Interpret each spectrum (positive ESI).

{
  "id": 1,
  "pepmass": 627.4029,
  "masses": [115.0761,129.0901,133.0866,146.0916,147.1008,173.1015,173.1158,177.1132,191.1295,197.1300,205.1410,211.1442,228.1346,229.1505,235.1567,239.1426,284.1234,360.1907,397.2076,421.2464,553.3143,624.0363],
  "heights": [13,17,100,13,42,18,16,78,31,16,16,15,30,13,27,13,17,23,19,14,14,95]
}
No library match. Formula: undetermined. Fragments with one fitting formula: 133.0866 C6H13O3+, 115.0761 C6H11O2+. Often a marker: 133.0866 (polyethylene glycol unit); isomers are possible. Eluted at 7.5 min.

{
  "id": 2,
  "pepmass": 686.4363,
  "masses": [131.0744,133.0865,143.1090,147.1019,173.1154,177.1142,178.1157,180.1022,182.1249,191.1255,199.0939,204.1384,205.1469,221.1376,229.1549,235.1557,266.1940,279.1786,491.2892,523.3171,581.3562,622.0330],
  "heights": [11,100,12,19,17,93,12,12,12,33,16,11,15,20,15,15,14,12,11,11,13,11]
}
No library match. Formula: undetermined. Fragments with one fitting formula: 147.1019 C7H15O3+, 133.0865 C6H13O3+. Often a marker: 133.0865 (polyethylene glycol unit); isomers are possible. Eluted at 7.5 min.

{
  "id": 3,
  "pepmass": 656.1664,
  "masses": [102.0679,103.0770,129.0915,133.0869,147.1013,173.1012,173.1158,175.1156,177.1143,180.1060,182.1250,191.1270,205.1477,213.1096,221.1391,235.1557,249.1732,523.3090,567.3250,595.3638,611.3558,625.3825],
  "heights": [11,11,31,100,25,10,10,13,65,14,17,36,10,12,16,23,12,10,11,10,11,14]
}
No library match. Formula: undetermined. Fragments with one fitting formula: 129.0915 C7H13O2+. Eluted at 7.4 min.

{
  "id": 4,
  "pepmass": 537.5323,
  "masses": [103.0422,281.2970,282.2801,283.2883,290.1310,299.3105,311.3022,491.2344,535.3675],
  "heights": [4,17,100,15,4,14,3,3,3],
  "ann": ["","","C18H36NO+","","","","","",""]
}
[M+H]+ of C34H68N2O2; a weak lead is N-[2-(hexadecanoylamino)ethyl]hexadecanamide, CCCCCCCCCCCCCCCC(=O)NCCNC(=O)CCCCCCCCCCCCCCC or something close to it. Class: Fatty Acyls. (p = 0.68). Eluted at 11.3 min.
Structure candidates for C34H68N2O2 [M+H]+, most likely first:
- N-[2-(hexadecanoylamino)ethyl]hexadecanamide, CCCCCCCCCCCCCCCC(=O)NCCNC(=O)CCCCCCCCCCCCCCC, p=0.68
- not listed, p=0.32

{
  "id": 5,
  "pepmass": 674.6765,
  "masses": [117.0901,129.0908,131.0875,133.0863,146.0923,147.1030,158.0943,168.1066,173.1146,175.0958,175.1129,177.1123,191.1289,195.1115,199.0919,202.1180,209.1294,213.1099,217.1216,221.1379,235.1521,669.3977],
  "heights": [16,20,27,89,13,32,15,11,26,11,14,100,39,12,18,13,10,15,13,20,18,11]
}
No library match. Formula: undetermined. Fragments with one fitting formula: 146.0923 C5H12N3O2+, 133.0863 C6H13O3+. Often a marker: 133.0863 (polyethylene glycol unit); isomers are possible. Eluted at 7.3 min.

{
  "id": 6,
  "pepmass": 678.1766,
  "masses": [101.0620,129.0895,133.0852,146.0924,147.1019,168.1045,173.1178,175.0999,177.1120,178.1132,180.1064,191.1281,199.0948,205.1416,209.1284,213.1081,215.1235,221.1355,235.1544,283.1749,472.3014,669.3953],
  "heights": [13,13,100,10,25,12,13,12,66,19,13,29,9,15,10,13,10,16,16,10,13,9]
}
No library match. Formula: undetermined. Fragments with one fitting formula: 173.1178 C9H17O3+, 147.1019 C7H15O3+, 146.0924 C5H12N3O2+. Eluted at 7.4 min.

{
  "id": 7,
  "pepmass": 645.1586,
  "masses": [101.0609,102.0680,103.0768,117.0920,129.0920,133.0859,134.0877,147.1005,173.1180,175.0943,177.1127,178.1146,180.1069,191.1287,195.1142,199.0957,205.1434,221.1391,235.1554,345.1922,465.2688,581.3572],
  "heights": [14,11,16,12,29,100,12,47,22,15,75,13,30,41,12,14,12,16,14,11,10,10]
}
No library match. Formula: undetermined. Fragments with one fitting formula: 173.1180 C9H17O3+, 133.0859 C6H13O3+. Often a marker: 133.0859 (polyethylene glycol unit); isomers are possible. Eluted at 7.4 min.

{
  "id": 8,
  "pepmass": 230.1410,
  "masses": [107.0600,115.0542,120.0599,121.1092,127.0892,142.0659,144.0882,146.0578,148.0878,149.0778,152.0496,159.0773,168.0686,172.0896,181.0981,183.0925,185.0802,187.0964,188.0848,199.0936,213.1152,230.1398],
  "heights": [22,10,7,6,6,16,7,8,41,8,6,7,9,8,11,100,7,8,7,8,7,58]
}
Ion formula probably C12H16N5+. This scan alone may not settle the call. Eluted at 10.8 min.

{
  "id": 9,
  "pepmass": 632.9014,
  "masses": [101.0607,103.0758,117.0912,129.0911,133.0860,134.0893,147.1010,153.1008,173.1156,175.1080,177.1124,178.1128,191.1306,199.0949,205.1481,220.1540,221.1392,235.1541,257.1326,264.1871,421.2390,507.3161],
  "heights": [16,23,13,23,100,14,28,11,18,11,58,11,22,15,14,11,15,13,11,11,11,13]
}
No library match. Formula: undetermined. Fragments with one fitting formula: 133.0860 C6H13O3+, 129.0911 C7H13O2+, 117.0912 C6H13O2+, 103.0758 C5H11O2+. Often a marker: 133.0860 (polyethylene glycol unit); isomers are possible. Eluted at 7.5 min.

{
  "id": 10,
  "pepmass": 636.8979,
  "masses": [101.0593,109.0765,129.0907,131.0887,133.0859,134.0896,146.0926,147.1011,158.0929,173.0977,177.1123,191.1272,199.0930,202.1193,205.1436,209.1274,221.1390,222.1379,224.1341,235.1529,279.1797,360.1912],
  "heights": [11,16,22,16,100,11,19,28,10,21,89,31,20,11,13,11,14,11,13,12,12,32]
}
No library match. Formula: undetermined. Fragments with one fitting formula: 146.0926 C5H12N3O2+, 109.0765 C6H9N2+. Eluted at 7.2 min.

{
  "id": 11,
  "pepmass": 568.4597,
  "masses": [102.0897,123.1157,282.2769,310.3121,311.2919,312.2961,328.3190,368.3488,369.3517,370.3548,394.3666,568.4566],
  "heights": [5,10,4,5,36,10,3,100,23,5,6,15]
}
Ion formula probably C33H62NO6+. This scan alone may not settle the call. Eluted at 8.4 min.

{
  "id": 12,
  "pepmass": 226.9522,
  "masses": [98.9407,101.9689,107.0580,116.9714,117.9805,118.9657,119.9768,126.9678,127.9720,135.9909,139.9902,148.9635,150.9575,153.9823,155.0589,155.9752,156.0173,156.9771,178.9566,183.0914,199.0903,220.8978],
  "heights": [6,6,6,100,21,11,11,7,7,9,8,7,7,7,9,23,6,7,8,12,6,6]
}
Reads as inorganic or metal-containing ion. (p = 0.65). Eluted at 13.1 min.

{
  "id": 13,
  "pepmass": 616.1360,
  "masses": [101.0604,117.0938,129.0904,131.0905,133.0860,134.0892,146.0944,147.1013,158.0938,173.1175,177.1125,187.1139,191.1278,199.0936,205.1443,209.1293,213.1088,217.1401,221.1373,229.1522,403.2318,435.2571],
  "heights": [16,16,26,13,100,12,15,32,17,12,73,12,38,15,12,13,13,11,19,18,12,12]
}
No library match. Formula: undetermined. Fragments with one fitting formula: 173.1175 C9H17O3+, 133.0860 C6H13O3+, 101.0604 C5H9O2+. Often a marker: 133.0860 (polyethylene glycol unit); isomers are possible. Eluted at 7.2 min.

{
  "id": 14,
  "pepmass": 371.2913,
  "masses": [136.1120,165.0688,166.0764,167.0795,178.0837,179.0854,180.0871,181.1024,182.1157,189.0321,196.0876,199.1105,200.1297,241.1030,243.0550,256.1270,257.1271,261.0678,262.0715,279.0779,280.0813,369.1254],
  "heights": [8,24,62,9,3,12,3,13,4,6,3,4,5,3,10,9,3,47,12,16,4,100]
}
Ion formula probably C20H39N2O4+. Another ion of the same compound would help confirm this. Some main peaks are unassigned, so the spectrum may be mixed. Eluted at 9.0 min.

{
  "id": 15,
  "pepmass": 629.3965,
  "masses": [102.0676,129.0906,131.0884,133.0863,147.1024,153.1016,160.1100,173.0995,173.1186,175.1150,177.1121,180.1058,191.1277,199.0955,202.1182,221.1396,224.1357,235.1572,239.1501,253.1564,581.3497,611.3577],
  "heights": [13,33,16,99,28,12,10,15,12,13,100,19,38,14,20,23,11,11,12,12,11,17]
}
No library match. Formula: undetermined. Fragments with one fitting formula: 147.1024 C7H15O3+, 133.0863 C6H13O3+. Often a marker: 133.0863 (polyethylene glycol unit); isomers are possible. Eluted at 7.3 min.

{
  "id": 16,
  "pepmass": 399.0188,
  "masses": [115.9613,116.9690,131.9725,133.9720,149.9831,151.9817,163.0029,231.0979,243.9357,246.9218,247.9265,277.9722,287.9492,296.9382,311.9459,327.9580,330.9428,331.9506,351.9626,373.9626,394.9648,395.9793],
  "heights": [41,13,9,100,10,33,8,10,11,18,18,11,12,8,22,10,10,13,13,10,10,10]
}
Reads as inorganic or metal-containing ion. (p = 0.65). Eluted at 13.5 min.

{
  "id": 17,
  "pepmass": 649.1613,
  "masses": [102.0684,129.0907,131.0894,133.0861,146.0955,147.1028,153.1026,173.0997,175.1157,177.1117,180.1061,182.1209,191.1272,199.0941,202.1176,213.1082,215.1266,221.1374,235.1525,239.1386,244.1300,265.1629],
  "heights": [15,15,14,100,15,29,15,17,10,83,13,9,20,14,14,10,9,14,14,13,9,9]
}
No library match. Formula: undetermined. Fragments with one fitting formula: 153.1026 C8H13N2O+, 133.0861 C6H13O3+. Often a marker: 133.0861 (polyethylene glycol unit); isomers are possible. Eluted at 7.2 min.

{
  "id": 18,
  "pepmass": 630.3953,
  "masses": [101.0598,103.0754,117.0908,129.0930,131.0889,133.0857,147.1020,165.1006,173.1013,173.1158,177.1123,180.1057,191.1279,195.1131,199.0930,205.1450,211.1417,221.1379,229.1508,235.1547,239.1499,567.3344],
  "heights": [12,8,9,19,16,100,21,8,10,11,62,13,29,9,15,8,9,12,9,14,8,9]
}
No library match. Formula: undetermined. Fragments with one fitting formula: 147.1020 C7H15O3+, 103.0754 C5H11O2+, 101.0598 C5H9O2+. Eluted at 7.3 min.

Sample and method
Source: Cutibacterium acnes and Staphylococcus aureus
Instrument: maXis
This injection: extract: methanol-water (4:1); material: culture XAD16 extract; setting: anaerobic; medium: BHI with XAD16; method: C18 reversed phase, maXis Q-TOF, ESI positive; strain: KPA171202 and JE2; treatment: coculture
Study: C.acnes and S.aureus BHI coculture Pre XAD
